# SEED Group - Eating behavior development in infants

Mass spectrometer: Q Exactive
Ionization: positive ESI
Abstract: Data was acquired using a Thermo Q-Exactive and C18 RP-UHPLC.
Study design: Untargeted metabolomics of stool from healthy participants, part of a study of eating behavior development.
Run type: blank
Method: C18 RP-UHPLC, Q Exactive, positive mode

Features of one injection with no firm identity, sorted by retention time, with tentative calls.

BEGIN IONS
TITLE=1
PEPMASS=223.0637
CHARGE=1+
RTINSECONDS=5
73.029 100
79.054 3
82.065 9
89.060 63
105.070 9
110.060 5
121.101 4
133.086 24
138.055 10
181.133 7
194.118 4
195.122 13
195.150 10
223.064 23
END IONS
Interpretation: By mass alone: 133.086 C6H13O3+, 105.070 C8H9+, 89.060 C4H9O2+, 82.065 C5H8N+, 73.029 C3H5O2+.

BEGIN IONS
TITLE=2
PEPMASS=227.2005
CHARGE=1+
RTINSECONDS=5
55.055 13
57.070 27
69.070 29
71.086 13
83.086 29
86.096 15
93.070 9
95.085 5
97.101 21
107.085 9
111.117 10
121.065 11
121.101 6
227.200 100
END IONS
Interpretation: By mass alone: 111.117 C8H15+, 97.101 C7H13+, 95.085 C7H11+, 83.086 C6H11+, 71.086 C5H11+, 69.070 C5H9+, 57.070 C4H9+, 55.055 C4H7+.

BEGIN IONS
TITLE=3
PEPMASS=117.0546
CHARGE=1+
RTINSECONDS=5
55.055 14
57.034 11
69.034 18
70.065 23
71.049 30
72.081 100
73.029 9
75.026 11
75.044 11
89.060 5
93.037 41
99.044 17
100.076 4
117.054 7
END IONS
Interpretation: Precursor loses H2O to 99.044, C2H2O to 75.044, CH2O2 to 71.049, C2H4O2 to 57.034. By mass alone: 99.044 C5H7O2+, 89.060 C4H9O2+, 75.044 C3H7O2+, 73.029 C3H5O2+, 71.049 C4H7O+, 69.034 C4H5O+, 57.034 C3H5O+, 55.055 C4H7+.

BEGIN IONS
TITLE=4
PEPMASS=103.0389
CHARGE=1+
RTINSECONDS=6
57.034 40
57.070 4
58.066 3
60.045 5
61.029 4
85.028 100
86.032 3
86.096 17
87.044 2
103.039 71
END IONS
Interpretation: Precursor loses H2O to 85.028, CH2O2 to 57.034. By mass alone: 85.028 C4H5O2+, 57.034 C3H5O+.

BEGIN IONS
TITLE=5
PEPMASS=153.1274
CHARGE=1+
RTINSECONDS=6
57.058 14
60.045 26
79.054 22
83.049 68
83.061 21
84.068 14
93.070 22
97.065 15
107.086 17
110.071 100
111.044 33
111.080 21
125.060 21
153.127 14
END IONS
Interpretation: Ion formula C10H17O+; adduct and structure open.

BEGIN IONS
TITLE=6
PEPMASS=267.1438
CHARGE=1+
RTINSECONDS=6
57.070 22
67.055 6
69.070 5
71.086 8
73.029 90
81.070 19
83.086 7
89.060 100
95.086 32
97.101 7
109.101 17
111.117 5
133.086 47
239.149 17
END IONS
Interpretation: Likely formula C11H22O7 ([M+H]+, ion C11H23O7+). Class: Carboxylic acids and derivatives.
Peaks:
57.070 C4H9+
67.055 C5H7+
69.070 C5H9+
71.086 C5H11+
73.029 C3H5O2+
81.070 C6H9+
83.086 C6H11+
89.060 C4H9O2+
95.086 C7H11+
97.101 C7H13+
109.101 C8H13+
111.117 C8H15+
133.086 C6H13O3+
239.149 C10H23O6+ (CO lost)
Possible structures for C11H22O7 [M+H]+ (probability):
O=COCCOCCOCCOCCOCCO (in silico) (0.20)
something else (0.80)

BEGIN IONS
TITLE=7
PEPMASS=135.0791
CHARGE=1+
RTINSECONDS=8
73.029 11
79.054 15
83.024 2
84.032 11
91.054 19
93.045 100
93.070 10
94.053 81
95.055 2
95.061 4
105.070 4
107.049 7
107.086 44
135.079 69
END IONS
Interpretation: By mass alone: 107.086 C8H11+, 107.049 C7H7O+, 93.070 C7H9+, 93.045 C5H5N2+, 91.054 C7H7+, 79.054 C6H7+.

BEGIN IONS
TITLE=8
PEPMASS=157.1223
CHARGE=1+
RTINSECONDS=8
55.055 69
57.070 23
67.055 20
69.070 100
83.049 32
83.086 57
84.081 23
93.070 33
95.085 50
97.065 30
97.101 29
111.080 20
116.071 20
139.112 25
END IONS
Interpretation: Precursor loses H2O to 139.112, C2H6O to 111.080, C2H4O2 to 97.101. By mass alone: 139.112 C9H15O+, 111.080 C7H11O+, 97.101 C7H13+, 97.065 C6H9O+, 95.085 C7H11+, 84.081 C5H10N+, 83.086 C6H11+, 83.049 C5H7O+, 69.070 C5H9+, 67.055 C5H7+, 57.070 C4H9+, 55.055 C4H7+.

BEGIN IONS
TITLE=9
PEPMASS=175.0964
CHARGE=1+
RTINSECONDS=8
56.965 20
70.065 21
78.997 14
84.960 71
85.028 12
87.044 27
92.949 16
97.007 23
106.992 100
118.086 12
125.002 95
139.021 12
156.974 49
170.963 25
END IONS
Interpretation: By mass alone: 118.086 C5H12NO2+, 87.044 C4H7O2+, 85.028 C4H5O2+, 70.065 C4H8N+.

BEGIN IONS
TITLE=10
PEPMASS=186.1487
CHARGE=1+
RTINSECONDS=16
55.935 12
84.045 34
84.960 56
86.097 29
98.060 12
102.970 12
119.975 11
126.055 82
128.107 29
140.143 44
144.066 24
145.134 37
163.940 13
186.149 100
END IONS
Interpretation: Likely formula C10H19NO2 ([M+H]+, ion C10H20NO2+).

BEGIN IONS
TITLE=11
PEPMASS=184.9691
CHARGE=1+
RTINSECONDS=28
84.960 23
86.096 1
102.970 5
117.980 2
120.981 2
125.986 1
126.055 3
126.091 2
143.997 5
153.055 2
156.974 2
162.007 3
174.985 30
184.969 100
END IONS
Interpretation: Unassigned.

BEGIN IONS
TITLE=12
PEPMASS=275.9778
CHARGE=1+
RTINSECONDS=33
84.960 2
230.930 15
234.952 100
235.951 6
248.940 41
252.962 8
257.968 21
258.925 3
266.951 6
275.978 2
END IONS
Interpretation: Likely inorganic or metal-containing ion.

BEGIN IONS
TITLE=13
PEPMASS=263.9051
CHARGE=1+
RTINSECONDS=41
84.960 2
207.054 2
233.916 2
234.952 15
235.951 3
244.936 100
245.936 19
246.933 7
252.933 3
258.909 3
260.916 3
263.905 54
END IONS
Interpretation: Likely inorganic or metal-containing ion.

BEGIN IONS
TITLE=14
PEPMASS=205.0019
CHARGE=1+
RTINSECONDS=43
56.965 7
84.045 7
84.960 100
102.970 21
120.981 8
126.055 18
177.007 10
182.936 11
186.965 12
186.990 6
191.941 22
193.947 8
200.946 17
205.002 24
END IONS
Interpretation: Probably not a sample metabolite as such: calcium adduct ion, CaC6H8NO3Na+.

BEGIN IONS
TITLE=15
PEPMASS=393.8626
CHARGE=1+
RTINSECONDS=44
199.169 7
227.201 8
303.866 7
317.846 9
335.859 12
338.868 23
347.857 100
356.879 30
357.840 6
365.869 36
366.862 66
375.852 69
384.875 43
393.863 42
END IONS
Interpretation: Ion formula probably C13H4BrCl2NNaO3+.
Peaks:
365.869 C12H4BrCl2NNaO2+ (CO lost)
393.863 C13H4BrCl2NNaO3+ (precursor)

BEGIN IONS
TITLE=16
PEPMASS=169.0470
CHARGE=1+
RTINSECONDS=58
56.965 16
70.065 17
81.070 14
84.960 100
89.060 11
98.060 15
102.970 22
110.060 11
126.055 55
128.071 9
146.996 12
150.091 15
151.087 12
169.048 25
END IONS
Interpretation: By mass alone: 89.060 C4H9O2+.

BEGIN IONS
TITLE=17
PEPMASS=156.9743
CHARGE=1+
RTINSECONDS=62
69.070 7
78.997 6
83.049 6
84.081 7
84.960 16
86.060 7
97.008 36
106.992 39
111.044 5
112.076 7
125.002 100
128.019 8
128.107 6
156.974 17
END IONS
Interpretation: Unassigned.

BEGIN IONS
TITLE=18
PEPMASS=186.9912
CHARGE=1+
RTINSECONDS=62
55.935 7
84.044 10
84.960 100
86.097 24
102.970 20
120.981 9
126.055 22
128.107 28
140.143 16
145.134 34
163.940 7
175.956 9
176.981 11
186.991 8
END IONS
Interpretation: Unknown.

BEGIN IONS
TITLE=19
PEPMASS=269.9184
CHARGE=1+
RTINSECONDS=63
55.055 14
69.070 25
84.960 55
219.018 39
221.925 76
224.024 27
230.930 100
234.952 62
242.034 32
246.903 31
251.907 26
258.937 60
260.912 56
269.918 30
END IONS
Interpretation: Precursor loses H2O to 251.907. By mass alone: 69.070 C5H9+, 55.055 C4H7+.

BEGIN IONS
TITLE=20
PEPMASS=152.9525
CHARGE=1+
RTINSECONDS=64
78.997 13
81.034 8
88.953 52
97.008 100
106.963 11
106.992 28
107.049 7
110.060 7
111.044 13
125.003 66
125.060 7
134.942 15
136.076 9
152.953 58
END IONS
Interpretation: Likely metal adduct ion.

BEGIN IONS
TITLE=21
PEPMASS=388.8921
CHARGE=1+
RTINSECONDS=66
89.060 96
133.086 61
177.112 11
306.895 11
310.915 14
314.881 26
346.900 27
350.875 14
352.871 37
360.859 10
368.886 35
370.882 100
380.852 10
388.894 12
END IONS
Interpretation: Likely inorganic or metal-containing ion.

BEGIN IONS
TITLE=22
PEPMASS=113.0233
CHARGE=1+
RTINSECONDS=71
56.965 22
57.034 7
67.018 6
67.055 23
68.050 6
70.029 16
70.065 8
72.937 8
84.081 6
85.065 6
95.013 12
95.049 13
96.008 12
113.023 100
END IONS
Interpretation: Precursor loses H2O to 95.013, CH2O2 to 67.018. By mass alone: 95.013 C5H3O2+, 67.018 C4H3O+, 57.034 C3H5O+.

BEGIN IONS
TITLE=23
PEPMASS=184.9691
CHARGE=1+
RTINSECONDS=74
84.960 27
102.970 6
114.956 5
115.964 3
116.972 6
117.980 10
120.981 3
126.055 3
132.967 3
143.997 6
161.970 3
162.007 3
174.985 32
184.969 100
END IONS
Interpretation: Likely inorganic or metal-containing ion.

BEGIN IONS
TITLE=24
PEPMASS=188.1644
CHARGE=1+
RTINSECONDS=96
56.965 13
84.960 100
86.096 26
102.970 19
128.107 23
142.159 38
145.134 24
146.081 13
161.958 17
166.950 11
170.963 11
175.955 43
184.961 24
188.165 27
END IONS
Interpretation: Likely formula C10H21NO2 ([M+H]+, ion C10H22NO2+). Much of the strong signal is not assigned to this ion.

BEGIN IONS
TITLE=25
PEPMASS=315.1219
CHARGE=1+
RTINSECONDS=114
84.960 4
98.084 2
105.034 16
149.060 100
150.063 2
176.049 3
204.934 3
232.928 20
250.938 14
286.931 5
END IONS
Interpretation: Ion formula probably C18H19O5+. This ion alone may not settle the call.
Peaks:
105.034 C7H5O+
149.060 C9H9O2+

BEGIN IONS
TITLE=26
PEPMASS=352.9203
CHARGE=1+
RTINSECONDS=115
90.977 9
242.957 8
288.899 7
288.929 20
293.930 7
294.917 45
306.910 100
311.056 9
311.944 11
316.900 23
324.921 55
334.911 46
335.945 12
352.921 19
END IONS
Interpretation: Likely inorganic or metal-containing ion.

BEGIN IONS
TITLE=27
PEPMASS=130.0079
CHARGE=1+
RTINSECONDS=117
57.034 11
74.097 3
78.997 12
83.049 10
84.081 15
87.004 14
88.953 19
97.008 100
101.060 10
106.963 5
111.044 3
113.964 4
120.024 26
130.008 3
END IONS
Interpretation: By mass alone: 57.034 C3H5O+.

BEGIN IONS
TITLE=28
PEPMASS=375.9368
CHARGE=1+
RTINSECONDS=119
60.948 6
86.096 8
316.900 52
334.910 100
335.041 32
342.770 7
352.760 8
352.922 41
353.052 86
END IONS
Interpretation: Likely inorganic or metal-containing ion.

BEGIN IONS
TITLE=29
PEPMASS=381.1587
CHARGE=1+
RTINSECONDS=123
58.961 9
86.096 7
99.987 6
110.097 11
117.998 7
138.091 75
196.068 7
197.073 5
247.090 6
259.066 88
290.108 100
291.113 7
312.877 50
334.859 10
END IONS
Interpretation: By mass alone: 138.091 C8H12NO+, 110.097 C7H12N+, 86.096 C5H12N+. Tentative formulas, best first: C17H25N4O4S+, score 0.11.
